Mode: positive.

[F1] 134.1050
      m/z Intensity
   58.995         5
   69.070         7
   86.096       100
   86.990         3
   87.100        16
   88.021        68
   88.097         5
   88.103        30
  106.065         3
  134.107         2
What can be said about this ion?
Fragments with one fitting formula: 86.096 C5H12N+, 69.070 C5H9+. Possible markers: 86.096 (leucine or isoleucine immonium). No confident formula. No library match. Eluted at 1.1 min.

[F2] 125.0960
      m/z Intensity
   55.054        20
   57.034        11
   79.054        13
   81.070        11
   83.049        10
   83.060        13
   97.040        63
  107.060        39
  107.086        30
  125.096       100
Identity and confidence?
The ion is C8H13O+. Eluted at 3.4 min.

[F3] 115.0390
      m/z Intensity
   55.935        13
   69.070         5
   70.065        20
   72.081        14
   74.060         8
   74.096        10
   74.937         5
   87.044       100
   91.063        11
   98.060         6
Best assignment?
Losses from the precursor: CO to 87.044. Fragments with one fitting formula: 87.044 C4H7O2+. No confident formula. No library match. Eluted at 4.3 min.

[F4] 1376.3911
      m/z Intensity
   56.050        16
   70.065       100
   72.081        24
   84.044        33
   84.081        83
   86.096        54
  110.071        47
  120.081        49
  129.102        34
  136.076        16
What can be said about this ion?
Fragments with one fitting formula: 136.076 C8H10NO+, 129.102 C6H13N2O+, 120.081 C8H10N+, 110.071 C5H8N3+, 86.096 C5H12N+, 84.081 C5H10N+, 84.044 C4H6NO+, 72.081 C4H10N+, 70.065 C4H8N+, 56.050 C3H6N+. Possible markers: 136.076 (tyrosine immonium), 120.081 (phenylalanine immonium), 110.071 (histidine immonium). No confident formula. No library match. Eluted at 4.7 min.

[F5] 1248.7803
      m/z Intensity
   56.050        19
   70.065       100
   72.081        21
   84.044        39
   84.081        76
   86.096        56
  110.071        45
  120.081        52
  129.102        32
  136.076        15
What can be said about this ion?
Best ion formula, uncertain: C62H102N15O12+. Confidence 0.72. Eluted at 4.7 min.
Fragment ions: 56.050 = C3H6N+; 70.065 = C4H8N+; 72.081 = C4H10N+; 84.044 = C4H6NO+; 84.081 = C5H10N+; 86.096 = C5H12N+; 110.071 = C5H8N3+; 120.081 = C8H10N+; 129.102 = C6H13N2O+; 136.076 = C8H10NO+

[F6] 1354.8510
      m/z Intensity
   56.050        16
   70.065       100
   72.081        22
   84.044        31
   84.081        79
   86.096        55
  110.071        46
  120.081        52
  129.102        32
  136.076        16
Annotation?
Fragments with one fitting formula: 136.076 C8H10NO+, 129.102 C6H13N2O+, 120.081 C8H10N+, 110.071 C5H8N3+, 86.096 C5H12N+, 84.081 C5H10N+, 84.044 C4H6NO+, 72.081 C4H10N+, 70.065 C4H8N+, 56.050 C3H6N+. Possible markers: 136.076 (tyrosine immonium), 120.081 (phenylalanine immonium), 110.071 (histidine immonium). No confident formula. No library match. Eluted at 4.8 min.

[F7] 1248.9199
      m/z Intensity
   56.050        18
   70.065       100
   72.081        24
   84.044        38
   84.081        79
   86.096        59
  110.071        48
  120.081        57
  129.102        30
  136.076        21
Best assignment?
Fragments with one fitting formula: 136.076 C8H10NO+, 129.102 C6H13N2O+, 120.081 C8H10N+, 110.071 C5H8N3+, 86.096 C5H12N+, 84.081 C5H10N+, 84.044 C4H6NO+, 72.081 C4H10N+, 70.065 C4H8N+, 56.050 C3H6N+. Possible markers: 136.076 (tyrosine immonium), 120.081 (phenylalanine immonium), 110.071 (histidine immonium). No confident formula. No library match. Eluted at 4.8 min.

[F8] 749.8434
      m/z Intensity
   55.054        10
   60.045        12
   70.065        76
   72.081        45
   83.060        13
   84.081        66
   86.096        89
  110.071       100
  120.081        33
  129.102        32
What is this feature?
Fragments with one fitting formula: 129.102 C6H13N2O+, 120.081 C8H10N+, 110.071 C5H8N3+, 86.096 C5H12N+, 84.081 C5H10N+, 83.060 C4H7N2+, 72.081 C4H10N+, 70.065 C4H8N+, 60.045 C2H6NO+, 55.054 C4H7+. Possible markers: 120.081 (phenylalanine immonium), 110.071 (histidine immonium), 86.096 (leucine or isoleucine immonium). No confident formula. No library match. Eluted at 4.8 min.

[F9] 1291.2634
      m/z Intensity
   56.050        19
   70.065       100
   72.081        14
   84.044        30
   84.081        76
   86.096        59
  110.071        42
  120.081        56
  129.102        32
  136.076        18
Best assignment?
Fragments with one fitting formula: 136.076 C8H10NO+, 129.102 C6H13N2O+, 120.081 C8H10N+, 110.071 C5H8N3+, 86.096 C5H12N+, 84.081 C5H10N+, 84.044 C4H6NO+, 72.081 C4H10N+, 70.065 C4H8N+, 56.050 C3H6N+. Possible markers: 136.076 (tyrosine immonium), 120.081 (phenylalanine immonium), 110.071 (histidine immonium). No confident formula. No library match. Eluted at 4.9 min.

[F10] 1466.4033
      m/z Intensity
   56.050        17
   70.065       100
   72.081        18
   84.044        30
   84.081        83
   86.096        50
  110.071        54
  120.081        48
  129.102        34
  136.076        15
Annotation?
Fragments with one fitting formula: 136.076 C8H10NO+, 129.102 C6H13N2O+, 120.081 C8H10N+, 110.071 C5H8N3+, 86.096 C5H12N+, 84.081 C5H10N+, 84.044 C4H6NO+, 72.081 C4H10N+, 70.065 C4H8N+, 56.050 C3H6N+. Possible markers: 136.076 (tyrosine immonium), 120.081 (phenylalanine immonium), 110.071 (histidine immonium). No confident formula. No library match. Eluted at 4.9 min.

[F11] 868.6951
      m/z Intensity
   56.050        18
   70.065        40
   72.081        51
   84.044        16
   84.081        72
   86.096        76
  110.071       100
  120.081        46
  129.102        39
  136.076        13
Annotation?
Fragments with one fitting formula: 136.076 C8H10NO+, 129.102 C6H13N2O+, 120.081 C8H10N+, 110.071 C5H8N3+, 86.096 C5H12N+, 84.081 C5H10N+, 84.044 C4H6NO+, 72.081 C4H10N+, 70.065 C4H8N+, 56.050 C3H6N+. Possible markers: 120.081 (phenylalanine immonium), 110.071 (histidine immonium), 86.096 (leucine or isoleucine immonium). No confident formula. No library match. Eluted at 5.0 min.

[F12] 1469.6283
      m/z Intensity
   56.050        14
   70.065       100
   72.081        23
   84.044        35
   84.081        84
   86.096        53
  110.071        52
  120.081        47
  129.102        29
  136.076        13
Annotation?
Fragments with one fitting formula: 136.076 C8H10NO+, 129.102 C6H13N2O+, 120.081 C8H10N+, 110.071 C5H8N3+, 86.096 C5H12N+, 84.081 C5H10N+, 84.044 C4H6NO+, 72.081 C4H10N+, 70.065 C4H8N+, 56.050 C3H6N+. Possible markers: 120.081 (phenylalanine immonium), 110.071 (histidine immonium), 86.096 (leucine or isoleucine immonium). No confident formula. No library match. Eluted at 5.0 min.

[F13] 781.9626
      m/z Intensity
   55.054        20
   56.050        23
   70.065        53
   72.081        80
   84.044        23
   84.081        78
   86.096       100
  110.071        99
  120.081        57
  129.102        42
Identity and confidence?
Fragments with one fitting formula: 129.102 C6H13N2O+, 120.081 C8H10N+, 110.071 C5H8N3+, 86.096 C5H12N+, 84.081 C5H10N+, 84.044 C4H6NO+, 72.081 C4H10N+, 70.065 C4H8N+, 56.050 C3H6N+, 55.054 C4H7+. Possible markers: 120.081 (phenylalanine immonium), 110.071 (histidine immonium), 86.096 (leucine or isoleucine immonium). No confident formula. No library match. Eluted at 5.0 min.

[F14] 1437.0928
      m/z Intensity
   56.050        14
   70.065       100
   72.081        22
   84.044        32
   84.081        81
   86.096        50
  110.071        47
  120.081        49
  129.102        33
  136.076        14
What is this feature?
Fragments with one fitting formula: 136.076 C8H10NO+, 129.102 C6H13N2O+, 120.081 C8H10N+, 110.071 C5H8N3+, 86.096 C5H12N+, 84.081 C5H10N+, 84.044 C4H6NO+, 72.081 C4H10N+, 70.065 C4H8N+, 56.050 C3H6N+. Possible markers: 120.081 (phenylalanine immonium), 110.071 (histidine immonium), 86.096 (leucine or isoleucine immonium). No confident formula. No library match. Eluted at 5.0 min.

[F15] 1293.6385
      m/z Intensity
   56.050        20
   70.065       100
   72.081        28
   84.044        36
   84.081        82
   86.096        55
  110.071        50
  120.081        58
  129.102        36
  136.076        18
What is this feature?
Fragments with one fitting formula: 136.076 C8H10NO+, 129.102 C6H13N2O+, 120.081 C8H10N+, 110.071 C5H8N3+, 86.096 C5H12N+, 84.081 C5H10N+, 84.044 C4H6NO+, 72.081 C4H10N+, 70.065 C4H8N+, 56.050 C3H6N+. Possible markers: 136.076 (tyrosine immonium), 120.081 (phenylalanine immonium), 110.071 (histidine immonium). No confident formula. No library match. Eluted at 5.3 min.

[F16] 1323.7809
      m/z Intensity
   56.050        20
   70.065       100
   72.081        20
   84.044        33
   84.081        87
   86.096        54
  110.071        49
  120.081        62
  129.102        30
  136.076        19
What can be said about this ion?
Fragments with one fitting formula: 136.076 C8H10NO+, 129.102 C6H13N2O+, 120.081 C8H10N+, 110.071 C5H8N3+, 86.096 C5H12N+, 84.081 C5H10N+, 84.044 C4H6NO+, 72.081 C4H10N+, 70.065 C4H8N+, 56.050 C3H6N+. Possible markers: 136.076 (tyrosine immonium), 120.081 (phenylalanine immonium), 110.071 (histidine immonium). No confident formula. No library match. Eluted at 5.3 min.

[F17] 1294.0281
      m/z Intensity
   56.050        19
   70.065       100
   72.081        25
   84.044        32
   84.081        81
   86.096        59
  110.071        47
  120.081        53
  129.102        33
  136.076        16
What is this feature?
Fragments with one fitting formula: 136.076 C8H10NO+, 129.102 C6H13N2O+, 120.081 C8H10N+, 110.071 C5H8N3+, 86.096 C5H12N+, 84.081 C5H10N+, 84.044 C4H6NO+, 72.081 C4H10N+, 70.065 C4H8N+, 56.050 C3H6N+. Possible markers: 136.076 (tyrosine immonium), 120.081 (phenylalanine immonium), 110.071 (histidine immonium). No confident formula. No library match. Eluted at 5.4 min.

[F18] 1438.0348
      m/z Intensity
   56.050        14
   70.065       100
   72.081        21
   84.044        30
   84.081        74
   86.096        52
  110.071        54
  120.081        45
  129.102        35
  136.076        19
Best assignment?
Fragments with one fitting formula: 136.076 C8H10NO+, 129.102 C6H13N2O+, 120.081 C8H10N+, 110.071 C5H8N3+, 86.096 C5H12N+, 84.081 C5H10N+, 84.044 C4H6NO+, 72.081 C4H10N+, 70.065 C4H8N+, 56.050 C3H6N+. Possible markers: 136.076 (tyrosine immonium), 120.081 (phenylalanine immonium), 110.071 (histidine immonium). No confident formula. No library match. Eluted at 5.4 min.

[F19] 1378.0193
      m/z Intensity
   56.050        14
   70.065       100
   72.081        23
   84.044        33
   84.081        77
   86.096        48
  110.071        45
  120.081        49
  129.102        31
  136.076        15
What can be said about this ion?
Fragments with one fitting formula: 136.076 C8H10NO+, 129.102 C6H13N2O+, 120.081 C8H10N+, 110.071 C5H8N3+, 86.096 C5H12N+, 84.081 C5H10N+, 84.044 C4H6NO+, 72.081 C4H10N+, 70.065 C4H8N+, 56.050 C3H6N+. Possible markers: 120.081 (phenylalanine immonium), 110.071 (histidine immonium), 86.096 (leucine or isoleucine immonium). No confident formula. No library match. Eluted at 5.4 min.

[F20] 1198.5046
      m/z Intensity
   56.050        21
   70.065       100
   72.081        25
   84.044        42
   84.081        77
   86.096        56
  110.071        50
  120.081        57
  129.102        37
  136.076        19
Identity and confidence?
Fragments with one fitting formula: 136.076 C8H10NO+, 129.102 C6H13N2O+, 120.081 C8H10N+, 110.071 C5H8N3+, 86.096 C5H12N+, 84.081 C5H10N+, 84.044 C4H6NO+, 72.081 C4H10N+, 70.065 C4H8N+, 56.050 C3H6N+. Possible markers: 136.076 (tyrosine immonium), 120.081 (phenylalanine immonium), 110.071 (histidine immonium). No confident formula. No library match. Eluted at 5.5 min.

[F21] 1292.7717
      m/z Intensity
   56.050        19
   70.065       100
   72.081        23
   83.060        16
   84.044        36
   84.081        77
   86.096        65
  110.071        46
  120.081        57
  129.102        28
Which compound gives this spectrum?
Fragments with one fitting formula: 129.102 C6H13N2O+, 120.081 C8H10N+, 110.071 C5H8N3+, 86.096 C5H12N+, 84.081 C5H10N+, 84.044 C4H6NO+, 83.060 C4H7N2+, 72.081 C4H10N+, 70.065 C4H8N+, 56.050 C3H6N+. Possible markers: 120.081 (phenylalanine immonium), 110.071 (histidine immonium), 86.096 (leucine or isoleucine immonium). No confident formula. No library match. Eluted at 5.6 min.

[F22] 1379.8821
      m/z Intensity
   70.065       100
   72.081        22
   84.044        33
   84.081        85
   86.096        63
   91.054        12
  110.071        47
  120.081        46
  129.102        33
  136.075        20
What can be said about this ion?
Fragments with one fitting formula: 136.075 C8H10NO+, 129.102 C6H13N2O+, 120.081 C8H10N+, 110.071 C5H8N3+, 91.054 C7H7+, 86.096 C5H12N+, 84.081 C5H10N+, 84.044 C4H6NO+, 72.081 C4H10N+, 70.065 C4H8N+. Possible markers: 136.075 (tyrosine immonium), 120.081 (phenylalanine immonium), 110.071 (histidine immonium). No confident formula. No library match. Eluted at 5.6 min.

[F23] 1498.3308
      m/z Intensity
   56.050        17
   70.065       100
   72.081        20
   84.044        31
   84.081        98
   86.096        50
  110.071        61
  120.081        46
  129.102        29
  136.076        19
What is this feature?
Fragments with one fitting formula: 136.076 C8H10NO+, 129.102 C6H13N2O+, 120.081 C8H10N+, 110.071 C5H8N3+, 86.096 C5H12N+, 84.081 C5H10N+, 84.044 C4H6NO+, 72.081 C4H10N+, 70.065 C4H8N+, 56.050 C3H6N+. Possible markers: 136.076 (tyrosine immonium), 120.081 (phenylalanine immonium), 110.071 (histidine immonium). No confident formula. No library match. Eluted at 5.6 min.

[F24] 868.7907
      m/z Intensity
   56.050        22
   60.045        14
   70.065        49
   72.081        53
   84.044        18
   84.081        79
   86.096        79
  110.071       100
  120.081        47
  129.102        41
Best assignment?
Fragments with one fitting formula: 129.102 C6H13N2O+, 120.081 C8H10N+, 110.071 C5H8N3+, 86.096 C5H12N+, 84.081 C5H10N+, 84.044 C4H6NO+, 72.081 C4H10N+, 70.065 C4H8N+, 60.045 C2H6NO+, 56.050 C3H6N+. Possible markers: 120.081 (phenylalanine immonium), 110.071 (histidine immonium), 86.096 (leucine or isoleucine immonium). No confident formula. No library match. Eluted at 5.7 min.

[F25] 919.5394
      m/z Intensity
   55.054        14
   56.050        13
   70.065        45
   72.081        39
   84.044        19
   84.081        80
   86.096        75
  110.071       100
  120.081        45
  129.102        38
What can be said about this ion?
Fragments with one fitting formula: 129.102 C6H13N2O+, 120.081 C8H10N+, 110.071 C5H8N3+, 86.096 C5H12N+, 84.081 C5H10N+, 84.044 C4H6NO+, 72.081 C4H10N+, 70.065 C4H8N+, 56.050 C3H6N+, 55.054 C4H7+. Possible markers: 120.081 (phenylalanine immonium), 110.071 (histidine immonium), 86.096 (leucine or isoleucine immonium). No confident formula. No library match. Eluted at 5.7 min.

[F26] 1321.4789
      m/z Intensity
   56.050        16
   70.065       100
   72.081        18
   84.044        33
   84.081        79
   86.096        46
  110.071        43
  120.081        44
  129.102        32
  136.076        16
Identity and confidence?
Fragments with one fitting formula: 136.076 C8H10NO+, 129.102 C6H13N2O+, 120.081 C8H10N+, 110.071 C5H8N3+, 86.096 C5H12N+, 84.081 C5H10N+, 84.044 C4H6NO+, 72.081 C4H10N+, 70.065 C4H8N+, 56.050 C3H6N+. Possible markers: 136.076 (tyrosine immonium), 120.081 (phenylalanine immonium), 110.071 (histidine immonium). No confident formula. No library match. Eluted at 5.7 min.

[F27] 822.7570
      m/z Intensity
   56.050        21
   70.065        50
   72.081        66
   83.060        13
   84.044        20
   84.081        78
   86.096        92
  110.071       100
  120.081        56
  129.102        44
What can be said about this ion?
Fragments with one fitting formula: 129.102 C6H13N2O+, 120.081 C8H10N+, 110.071 C5H8N3+, 86.096 C5H12N+, 84.081 C5H10N+, 84.044 C4H6NO+, 83.060 C4H7N2+, 72.081 C4H10N+, 70.065 C4H8N+, 56.050 C3H6N+. Possible markers: 120.081 (phenylalanine immonium), 110.071 (histidine immonium), 86.096 (leucine or isoleucine immonium). No confident formula. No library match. Eluted at 5.8 min.

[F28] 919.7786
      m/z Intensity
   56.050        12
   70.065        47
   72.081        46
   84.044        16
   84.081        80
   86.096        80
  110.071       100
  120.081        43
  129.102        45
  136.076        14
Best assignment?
Fragments with one fitting formula: 136.076 C8H10NO+, 129.102 C6H13N2O+, 120.081 C8H10N+, 110.071 C5H8N3+, 86.096 C5H12N+, 84.081 C5H10N+, 84.044 C4H6NO+, 72.081 C4H10N+, 70.065 C4H8N+, 56.050 C3H6N+. Possible markers: 120.081 (phenylalanine immonium), 110.071 (histidine immonium), 86.096 (leucine or isoleucine immonium). No confident formula. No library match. Eluted at 5.8 min.

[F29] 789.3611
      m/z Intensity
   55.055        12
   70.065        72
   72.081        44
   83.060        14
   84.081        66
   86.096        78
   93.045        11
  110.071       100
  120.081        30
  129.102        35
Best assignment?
Fragments with one fitting formula: 129.102 C6H13N2O+, 120.081 C8H10N+, 110.071 C5H8N3+, 93.045 C5H5N2+, 86.096 C5H12N+, 84.081 C5H10N+, 83.060 C4H7N2+, 72.081 C4H10N+, 70.065 C4H8N+, 55.055 C4H7+. Possible markers: 120.081 (phenylalanine immonium), 110.071 (histidine immonium), 86.096 (leucine or isoleucine immonium). No confident formula. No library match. Eluted at 5.8 min.

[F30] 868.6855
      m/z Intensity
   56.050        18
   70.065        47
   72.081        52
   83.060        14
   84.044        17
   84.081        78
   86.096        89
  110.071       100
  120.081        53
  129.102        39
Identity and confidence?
Fragments with one fitting formula: 129.102 C6H13N2O+, 120.081 C8H10N+, 110.071 C5H8N3+, 86.096 C5H12N+, 84.081 C5H10N+, 84.044 C4H6NO+, 83.060 C4H7N2+, 72.081 C4H10N+, 70.065 C4H8N+, 56.050 C3H6N+. Possible markers: 120.081 (phenylalanine immonium), 110.071 (histidine immonium), 86.096 (leucine or isoleucine immonium). No confident formula. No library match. Eluted at 5.8 min.

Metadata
Organism: Mus musculus
Instrument: Q Exactive
Sample: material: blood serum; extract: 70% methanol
Dataset: BAAT knockout mouse metabolome
MassIVE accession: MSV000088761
